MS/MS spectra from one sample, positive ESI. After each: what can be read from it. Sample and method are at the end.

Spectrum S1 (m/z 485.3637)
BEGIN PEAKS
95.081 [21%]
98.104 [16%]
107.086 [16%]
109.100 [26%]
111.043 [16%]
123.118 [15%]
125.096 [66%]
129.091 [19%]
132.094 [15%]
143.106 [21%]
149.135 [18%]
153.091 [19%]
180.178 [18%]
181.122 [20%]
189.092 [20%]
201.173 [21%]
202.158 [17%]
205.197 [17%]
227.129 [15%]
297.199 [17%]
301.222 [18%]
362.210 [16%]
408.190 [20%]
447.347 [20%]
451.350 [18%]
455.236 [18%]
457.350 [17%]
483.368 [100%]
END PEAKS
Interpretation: Tentative composition C31H49O4+. Some main peaks are unassigned, so the spectrum may be mixed. RT 8.0 min.

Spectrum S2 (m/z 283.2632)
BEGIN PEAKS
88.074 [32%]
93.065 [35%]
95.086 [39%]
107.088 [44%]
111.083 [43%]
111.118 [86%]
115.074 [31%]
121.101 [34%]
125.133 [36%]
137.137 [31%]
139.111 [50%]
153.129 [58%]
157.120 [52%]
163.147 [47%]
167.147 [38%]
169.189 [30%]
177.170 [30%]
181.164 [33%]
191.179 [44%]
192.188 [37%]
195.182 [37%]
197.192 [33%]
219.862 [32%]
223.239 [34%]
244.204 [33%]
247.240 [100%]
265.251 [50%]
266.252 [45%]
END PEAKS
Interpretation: The ion is C18H35O2+. Some main peaks are unassigned, so the spectrum may be mixed. RT 8.0 min.

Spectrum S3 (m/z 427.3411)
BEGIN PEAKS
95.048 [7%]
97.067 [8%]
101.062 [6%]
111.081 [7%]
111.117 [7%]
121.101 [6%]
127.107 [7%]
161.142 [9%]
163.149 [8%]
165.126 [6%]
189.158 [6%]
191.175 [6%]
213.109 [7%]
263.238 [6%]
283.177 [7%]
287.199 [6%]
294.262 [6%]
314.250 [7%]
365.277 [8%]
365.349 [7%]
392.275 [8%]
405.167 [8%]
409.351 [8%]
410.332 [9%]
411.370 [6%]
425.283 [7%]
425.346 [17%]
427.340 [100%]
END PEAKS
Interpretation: Tentative composition C25H47O5+. A better scan would help confirm this. RT 8.0 min.

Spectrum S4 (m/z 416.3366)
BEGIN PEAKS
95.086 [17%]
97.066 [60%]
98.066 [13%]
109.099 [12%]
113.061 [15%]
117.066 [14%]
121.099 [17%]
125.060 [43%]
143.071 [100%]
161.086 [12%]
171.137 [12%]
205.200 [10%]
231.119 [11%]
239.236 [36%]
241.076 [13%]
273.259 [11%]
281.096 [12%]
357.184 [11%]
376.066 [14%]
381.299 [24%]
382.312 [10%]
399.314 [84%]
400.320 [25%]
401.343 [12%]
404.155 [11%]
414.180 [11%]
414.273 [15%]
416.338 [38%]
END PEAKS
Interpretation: Tentative composition C23H46NO5+. A better scan would help confirm this. RT 8.0 min.

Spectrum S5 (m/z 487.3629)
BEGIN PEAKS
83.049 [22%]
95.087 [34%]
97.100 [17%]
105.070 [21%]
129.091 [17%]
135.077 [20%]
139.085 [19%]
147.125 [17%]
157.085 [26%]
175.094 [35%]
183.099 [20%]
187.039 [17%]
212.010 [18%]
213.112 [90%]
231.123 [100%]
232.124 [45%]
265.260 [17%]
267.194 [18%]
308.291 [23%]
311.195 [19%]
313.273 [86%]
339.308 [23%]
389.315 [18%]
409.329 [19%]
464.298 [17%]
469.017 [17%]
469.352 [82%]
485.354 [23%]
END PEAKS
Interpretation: Tentative composition C27H51O7+. RT 7.9 min.
Peaks: 83.049 C5H7O+ | 95.087 C7H11+ | 97.100 C7H13+ | 105.070 C8H9+ | 129.091 C7H13O2+ | 157.085 C8H13O3+ | 213.112 C11H17O4+ | 231.123 C11H19O5+ | 267.194 C16H27O3+ | 313.273 C19H37O3+ | 409.329 C25H45O4+ (loss of C2H6O3) | 469.352 C27H49O6+ (loss of H2O)

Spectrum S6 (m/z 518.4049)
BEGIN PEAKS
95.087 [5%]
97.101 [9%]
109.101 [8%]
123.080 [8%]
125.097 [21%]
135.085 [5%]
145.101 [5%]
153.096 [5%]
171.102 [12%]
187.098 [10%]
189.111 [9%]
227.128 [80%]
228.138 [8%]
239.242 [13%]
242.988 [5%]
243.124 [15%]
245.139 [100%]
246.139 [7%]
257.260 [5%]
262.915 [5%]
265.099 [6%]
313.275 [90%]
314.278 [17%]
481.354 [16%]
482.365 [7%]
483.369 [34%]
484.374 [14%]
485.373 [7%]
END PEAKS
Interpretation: Tentative composition C28H56NO7+. RT 8.0 min.
Peaks: 97.101 C7H13+ | 109.101 C8H13+ | 123.080 C8H11O+ | 125.097 C8H13O+ | 145.101 C11H13+ | 171.102 C9H15O3+ | 189.111 C9H17O4+ | 227.128 C12H19O4+ | 228.138 C15H18NO+ | 243.124 C12H19O5+ | 245.139 C12H21O5+ | 313.275 C19H37O3+ | 483.369 C28H51O6+ (loss of H2O + NH3)

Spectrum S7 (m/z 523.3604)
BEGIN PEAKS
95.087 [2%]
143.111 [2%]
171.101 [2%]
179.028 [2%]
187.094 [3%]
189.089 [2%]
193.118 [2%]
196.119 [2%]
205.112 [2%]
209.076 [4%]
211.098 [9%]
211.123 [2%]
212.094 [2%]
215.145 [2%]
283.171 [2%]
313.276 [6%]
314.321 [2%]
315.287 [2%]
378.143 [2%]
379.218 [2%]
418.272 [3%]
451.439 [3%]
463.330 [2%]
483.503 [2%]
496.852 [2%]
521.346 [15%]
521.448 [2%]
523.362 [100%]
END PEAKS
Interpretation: Tentative composition C28H52NaO7+. A better scan would help confirm this. RT 8.0 min.

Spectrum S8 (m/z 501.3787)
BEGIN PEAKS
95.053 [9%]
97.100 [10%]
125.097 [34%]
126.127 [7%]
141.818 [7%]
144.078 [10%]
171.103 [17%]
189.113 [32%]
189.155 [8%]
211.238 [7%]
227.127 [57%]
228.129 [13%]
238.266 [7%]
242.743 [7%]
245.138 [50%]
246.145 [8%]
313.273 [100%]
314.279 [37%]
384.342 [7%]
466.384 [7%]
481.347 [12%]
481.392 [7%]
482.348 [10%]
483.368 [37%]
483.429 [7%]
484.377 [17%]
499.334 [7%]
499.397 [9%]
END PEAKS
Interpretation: Tentative composition C28H53O7+. RT 8.0 min.
Peaks: 97.100 C7H13+ | 125.097 C8H13O+ | 189.113 C9H17O4+ | 227.127 C12H19O4+ | 245.138 C12H21O5+ | 313.273 C19H37O3+ | 483.368 C28H51O6+ (loss of H2O)

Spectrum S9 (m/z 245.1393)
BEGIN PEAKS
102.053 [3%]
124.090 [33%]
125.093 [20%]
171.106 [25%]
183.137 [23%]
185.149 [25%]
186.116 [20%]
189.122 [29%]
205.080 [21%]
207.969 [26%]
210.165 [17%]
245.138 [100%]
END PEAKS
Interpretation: Tentative composition C12H21O5+. A better scan would help confirm this. Some main peaks are unassigned, so the spectrum may be mixed. RT 8.1 min.

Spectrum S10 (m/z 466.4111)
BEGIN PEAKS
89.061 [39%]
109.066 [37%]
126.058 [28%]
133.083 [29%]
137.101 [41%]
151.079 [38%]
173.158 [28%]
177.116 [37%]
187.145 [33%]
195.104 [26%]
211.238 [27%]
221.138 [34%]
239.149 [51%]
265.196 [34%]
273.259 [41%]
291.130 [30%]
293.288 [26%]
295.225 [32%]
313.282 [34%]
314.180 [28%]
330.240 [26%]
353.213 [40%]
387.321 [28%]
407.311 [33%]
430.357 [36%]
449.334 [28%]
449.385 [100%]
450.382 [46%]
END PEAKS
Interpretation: Tentative composition C25H56NO6+. A better scan would help confirm this. Some main peaks are unassigned, so the spectrum may be mixed. RT 8.0 min.

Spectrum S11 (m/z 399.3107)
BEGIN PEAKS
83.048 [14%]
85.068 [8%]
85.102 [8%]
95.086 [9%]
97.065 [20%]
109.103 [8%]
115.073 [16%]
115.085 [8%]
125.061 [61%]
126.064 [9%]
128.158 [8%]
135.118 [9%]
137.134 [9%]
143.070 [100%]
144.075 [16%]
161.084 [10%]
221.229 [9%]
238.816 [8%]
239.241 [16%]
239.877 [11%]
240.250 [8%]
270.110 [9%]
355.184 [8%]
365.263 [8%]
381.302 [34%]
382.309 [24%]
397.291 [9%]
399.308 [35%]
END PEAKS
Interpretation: Tentative composition C23H43O5+. A better scan would help confirm this. RT 8.0 min.
Peaks: 83.048 C5H7O+ | 85.102 C6H13+ | 95.086 C7H11+ | 97.065 C6H9O+ | 125.061 C7H9O2+ | 143.070 C7H11O3+ | 381.302 C23H41O4+ (loss of H2O) | 399.308 C23H43O5+ precursor

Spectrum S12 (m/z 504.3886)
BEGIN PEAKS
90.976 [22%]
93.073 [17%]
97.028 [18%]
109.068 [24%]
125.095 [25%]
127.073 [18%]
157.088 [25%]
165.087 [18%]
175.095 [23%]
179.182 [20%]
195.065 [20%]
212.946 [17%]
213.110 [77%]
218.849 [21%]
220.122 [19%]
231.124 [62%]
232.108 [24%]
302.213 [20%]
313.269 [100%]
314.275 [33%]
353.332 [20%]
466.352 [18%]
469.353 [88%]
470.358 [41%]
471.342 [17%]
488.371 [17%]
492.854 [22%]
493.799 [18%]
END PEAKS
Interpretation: Tentative composition C27H54NO7+. Some main peaks are unassigned, so the spectrum may be mixed. RT 7.9 min.

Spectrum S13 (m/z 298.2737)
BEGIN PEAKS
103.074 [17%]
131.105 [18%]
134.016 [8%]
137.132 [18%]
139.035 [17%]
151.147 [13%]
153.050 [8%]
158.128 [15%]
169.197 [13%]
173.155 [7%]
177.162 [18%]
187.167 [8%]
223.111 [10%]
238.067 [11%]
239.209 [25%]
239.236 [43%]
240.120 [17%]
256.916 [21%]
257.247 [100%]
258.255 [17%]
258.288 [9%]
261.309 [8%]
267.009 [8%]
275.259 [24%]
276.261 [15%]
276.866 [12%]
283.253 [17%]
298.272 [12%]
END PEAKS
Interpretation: The ion is C18H36NO2+. RT 7.9 min.

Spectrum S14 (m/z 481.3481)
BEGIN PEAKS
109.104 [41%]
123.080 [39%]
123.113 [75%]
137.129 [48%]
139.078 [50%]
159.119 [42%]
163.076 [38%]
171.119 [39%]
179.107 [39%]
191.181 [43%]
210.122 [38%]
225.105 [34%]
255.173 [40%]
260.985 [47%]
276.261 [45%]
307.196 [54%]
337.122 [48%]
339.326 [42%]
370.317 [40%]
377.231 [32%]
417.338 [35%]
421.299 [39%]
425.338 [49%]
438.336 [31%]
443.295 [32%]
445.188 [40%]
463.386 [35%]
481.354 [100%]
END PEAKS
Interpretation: Tentative composition C26H50NaO6+. This ion alone may not settle the call. RT 8.0 min.

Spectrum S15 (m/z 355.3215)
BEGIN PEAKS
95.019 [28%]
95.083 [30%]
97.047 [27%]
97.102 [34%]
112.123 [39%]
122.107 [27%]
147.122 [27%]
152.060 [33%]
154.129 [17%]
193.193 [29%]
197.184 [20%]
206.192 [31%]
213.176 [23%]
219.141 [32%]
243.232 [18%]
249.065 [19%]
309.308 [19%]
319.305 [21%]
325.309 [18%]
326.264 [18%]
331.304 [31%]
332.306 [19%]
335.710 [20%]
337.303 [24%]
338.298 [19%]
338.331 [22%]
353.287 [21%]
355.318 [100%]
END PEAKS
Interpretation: Neutral losses: CH2O to 325.309. By mass alone: 97.102 C7H13+. Formula: undetermined. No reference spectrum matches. RT 8.0 min.

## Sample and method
Species named by the depositors: Homo sapiens
Instrument: maXis
Preparation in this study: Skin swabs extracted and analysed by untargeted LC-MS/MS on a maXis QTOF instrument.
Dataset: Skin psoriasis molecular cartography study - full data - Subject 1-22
